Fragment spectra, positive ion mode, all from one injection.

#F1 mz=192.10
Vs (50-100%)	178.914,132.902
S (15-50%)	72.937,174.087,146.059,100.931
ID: Reads as inorganic or metal-containing ion. This scan alone may not settle the call. Estimated probability 0.78. Elutes at 389 s.

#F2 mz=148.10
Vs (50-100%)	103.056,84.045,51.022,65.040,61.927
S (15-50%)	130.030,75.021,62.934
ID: Reads as inorganic or metal-containing ion. This scan alone may not settle the call. Estimated probability 0.78. Elutes at 389 s.

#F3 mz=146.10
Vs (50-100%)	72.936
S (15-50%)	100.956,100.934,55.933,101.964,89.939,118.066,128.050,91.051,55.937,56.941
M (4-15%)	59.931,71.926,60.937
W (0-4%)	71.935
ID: Reads as inorganic or metal-containing ion. Estimated probability 0.80. Elutes at 390 s.

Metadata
Organism or sample type: Mus musculus
Acquired on: ABI Sciex 5600 TripleTOF
Study design: Mouse serum tryptophan metabolites were measured to test whether their levels depend on AHR and CYP1A1 expression. Serum from wild type, Ahr heterozygous and Ahr knockout mice on chow was compared, and wild type mice with or without PCB126 exposure were also compared.
Run details: genotype: Ahr heterozygous (Ahr+/-); material: serum; treatment: none (chow diet); chromatography: Reversed phase; ACQUITY UPLC BEH C18 (100 x 2.1mm,1.7um)
Project: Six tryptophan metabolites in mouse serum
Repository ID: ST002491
